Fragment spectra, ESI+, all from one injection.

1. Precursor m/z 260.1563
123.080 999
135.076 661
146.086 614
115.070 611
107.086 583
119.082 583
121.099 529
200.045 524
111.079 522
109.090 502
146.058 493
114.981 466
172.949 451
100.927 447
No confident match or formula. Elutes at 11.8 min.

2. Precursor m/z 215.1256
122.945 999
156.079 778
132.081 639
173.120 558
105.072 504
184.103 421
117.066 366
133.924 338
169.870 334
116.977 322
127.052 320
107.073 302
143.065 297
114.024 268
Small ions: 132.081 C9H10N+. Elutes at 11.7 min.

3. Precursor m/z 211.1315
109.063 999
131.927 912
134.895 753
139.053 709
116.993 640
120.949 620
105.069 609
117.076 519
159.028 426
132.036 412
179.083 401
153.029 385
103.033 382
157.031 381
Unknown. Elutes at 12.5 min.

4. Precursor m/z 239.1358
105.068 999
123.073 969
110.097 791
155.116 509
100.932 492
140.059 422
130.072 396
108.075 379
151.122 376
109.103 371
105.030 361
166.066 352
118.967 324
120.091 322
Small ions: 110.097 C7H12N+. Elutes at 11.9 min.

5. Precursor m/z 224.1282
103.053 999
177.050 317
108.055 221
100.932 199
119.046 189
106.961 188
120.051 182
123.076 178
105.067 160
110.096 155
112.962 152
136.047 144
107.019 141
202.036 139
Ion formula probably C12H18NO3+. Some main peaks are unassigned, so the spectrum may be mixed. Elutes at 11.6 min.

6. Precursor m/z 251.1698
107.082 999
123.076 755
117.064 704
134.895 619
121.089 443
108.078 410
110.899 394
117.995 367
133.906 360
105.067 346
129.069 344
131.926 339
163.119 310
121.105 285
Not annotated. Elutes at 12.2 min.

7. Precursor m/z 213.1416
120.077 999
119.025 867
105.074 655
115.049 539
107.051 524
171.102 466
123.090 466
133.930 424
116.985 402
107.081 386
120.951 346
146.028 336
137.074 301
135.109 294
Unknown. Elutes at 12.3 min.

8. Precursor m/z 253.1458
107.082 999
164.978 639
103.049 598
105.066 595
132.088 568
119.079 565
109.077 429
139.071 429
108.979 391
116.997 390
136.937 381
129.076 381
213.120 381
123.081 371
No annotation. Elutes at 12.2 min.

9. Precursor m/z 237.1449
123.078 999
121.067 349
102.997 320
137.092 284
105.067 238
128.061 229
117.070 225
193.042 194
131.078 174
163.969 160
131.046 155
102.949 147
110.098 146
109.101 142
Small ions: 109.101 C8H13+. Elutes at 11.6 min.

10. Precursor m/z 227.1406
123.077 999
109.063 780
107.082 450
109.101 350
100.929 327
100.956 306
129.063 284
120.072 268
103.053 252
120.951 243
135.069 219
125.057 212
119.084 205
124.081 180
Small ions: 109.101 C8H13+, 107.082 C3H11N2O2+. Elutes at 12.4 min.

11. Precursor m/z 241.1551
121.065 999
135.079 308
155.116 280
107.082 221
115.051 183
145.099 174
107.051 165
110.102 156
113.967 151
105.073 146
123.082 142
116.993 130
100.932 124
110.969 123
Ion formula probably C12H21N2O3+. This scan alone may not settle the call. Some main peaks are unassigned, so the spectrum may be mixed. Elutes at 12.2 min.

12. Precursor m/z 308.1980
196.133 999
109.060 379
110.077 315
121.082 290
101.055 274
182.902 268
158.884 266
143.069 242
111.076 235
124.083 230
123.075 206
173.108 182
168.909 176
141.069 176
Small ions: 173.108 C11H13N2+. Elutes at 11.6 min.

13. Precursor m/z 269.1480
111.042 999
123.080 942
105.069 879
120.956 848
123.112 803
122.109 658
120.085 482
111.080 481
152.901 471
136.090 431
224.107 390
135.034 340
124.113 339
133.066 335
Small ions: 111.080 C7H11O+. Elutes at 12.5 min.

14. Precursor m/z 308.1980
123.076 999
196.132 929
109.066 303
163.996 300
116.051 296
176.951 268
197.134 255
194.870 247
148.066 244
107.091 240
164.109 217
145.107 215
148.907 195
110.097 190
Small ions: 110.097 C7H12N+. Elutes at 12.1 min.

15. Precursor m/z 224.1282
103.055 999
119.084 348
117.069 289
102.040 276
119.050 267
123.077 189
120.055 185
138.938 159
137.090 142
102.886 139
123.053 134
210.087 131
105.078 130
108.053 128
Ion formula probably C12H18NO3+. Some main peaks are unassigned, so the spectrum may be mixed. Elutes at 12.5 min.

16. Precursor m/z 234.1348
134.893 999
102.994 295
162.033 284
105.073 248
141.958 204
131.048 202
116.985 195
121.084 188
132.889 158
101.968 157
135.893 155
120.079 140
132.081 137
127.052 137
No confident match or formula. Elutes at 12.4 min.

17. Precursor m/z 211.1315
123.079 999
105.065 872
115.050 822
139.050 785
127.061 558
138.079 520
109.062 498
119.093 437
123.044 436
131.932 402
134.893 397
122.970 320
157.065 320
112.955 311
Small ions: 139.050 C6H7N2O2+, 123.044 C7H7O2+. Elutes at 11.6 min.

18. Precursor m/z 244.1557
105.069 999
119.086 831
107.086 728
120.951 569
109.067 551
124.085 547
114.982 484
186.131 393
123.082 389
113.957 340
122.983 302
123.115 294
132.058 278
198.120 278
Small ions: 107.086 C8H11+. Elutes at 12.5 min.

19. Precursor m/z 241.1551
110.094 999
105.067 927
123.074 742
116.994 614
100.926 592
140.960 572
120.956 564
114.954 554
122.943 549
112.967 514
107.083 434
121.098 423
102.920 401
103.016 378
Ion formula probably C12H21N2O3+. This scan alone may not settle the call. Some main peaks are unassigned, so the spectrum may be mixed. Elutes at 11.5 min.

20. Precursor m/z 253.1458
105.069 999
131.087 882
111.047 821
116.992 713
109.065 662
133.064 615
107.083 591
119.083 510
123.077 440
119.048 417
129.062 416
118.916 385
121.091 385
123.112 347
Unassigned. Elutes at 11.7 min.

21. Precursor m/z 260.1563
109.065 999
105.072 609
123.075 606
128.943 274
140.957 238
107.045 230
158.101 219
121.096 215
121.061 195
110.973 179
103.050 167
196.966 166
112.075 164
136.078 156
Not annotated. Elutes at 12.1 min.

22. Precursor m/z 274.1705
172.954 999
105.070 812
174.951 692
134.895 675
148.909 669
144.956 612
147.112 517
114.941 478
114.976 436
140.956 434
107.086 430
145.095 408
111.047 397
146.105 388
Unassigned. Elutes at 12.3 min.

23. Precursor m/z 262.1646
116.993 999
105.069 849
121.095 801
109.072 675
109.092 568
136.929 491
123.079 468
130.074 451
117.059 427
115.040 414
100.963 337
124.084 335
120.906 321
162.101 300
Ion formula probably C12H24NO5+. Another ion of the same compound would help confirm this. Some main peaks are unassigned, so the spectrum may be mixed. Elutes at 11.8 min.

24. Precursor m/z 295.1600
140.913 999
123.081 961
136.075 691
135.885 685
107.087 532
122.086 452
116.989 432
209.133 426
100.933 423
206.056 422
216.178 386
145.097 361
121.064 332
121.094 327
Small ions: 145.097 C6H13N2O2+, 136.075 C8H10NO+. Elutes at 11.6 min.

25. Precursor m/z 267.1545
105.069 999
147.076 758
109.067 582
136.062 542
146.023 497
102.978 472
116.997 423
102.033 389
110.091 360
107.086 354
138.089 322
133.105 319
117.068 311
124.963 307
Small ions: 147.076 C5H11N2O3+, 107.086 C8H11+. Elutes at 12.4 min.

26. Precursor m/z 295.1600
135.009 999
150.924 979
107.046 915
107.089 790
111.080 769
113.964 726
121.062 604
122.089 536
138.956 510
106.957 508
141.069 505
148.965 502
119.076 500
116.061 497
No confident match or formula. Elutes at 12.2 min.

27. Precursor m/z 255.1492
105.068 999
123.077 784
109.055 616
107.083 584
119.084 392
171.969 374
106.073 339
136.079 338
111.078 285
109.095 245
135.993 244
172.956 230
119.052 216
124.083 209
Unknown. Elutes at 11.7 min.

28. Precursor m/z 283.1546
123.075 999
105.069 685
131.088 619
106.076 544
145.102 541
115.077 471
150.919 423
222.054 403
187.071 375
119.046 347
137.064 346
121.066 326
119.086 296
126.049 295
Ion formula probably C15H23O5+. This scan alone may not settle the call. Some main peaks are unassigned, so the spectrum may be mixed. Elutes at 12.3 min.

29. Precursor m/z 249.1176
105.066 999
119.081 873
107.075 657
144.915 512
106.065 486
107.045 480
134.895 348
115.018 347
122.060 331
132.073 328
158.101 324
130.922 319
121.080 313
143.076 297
Small ions: 119.081 C4H11N2O2+, 106.065 C7H8N+, 105.066 C3H9N2O2+. Elutes at 11.9 min.

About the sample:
Listed for the study as a whole: rat, mouse
Mass spectrometer: 6530 QTOF/MS
Preparation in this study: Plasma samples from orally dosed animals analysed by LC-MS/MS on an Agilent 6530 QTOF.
Time: 2 h
Material: plasma
Study: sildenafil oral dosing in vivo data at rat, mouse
Tags: sildenafil, in vivo, oral dosing, rat, mouse
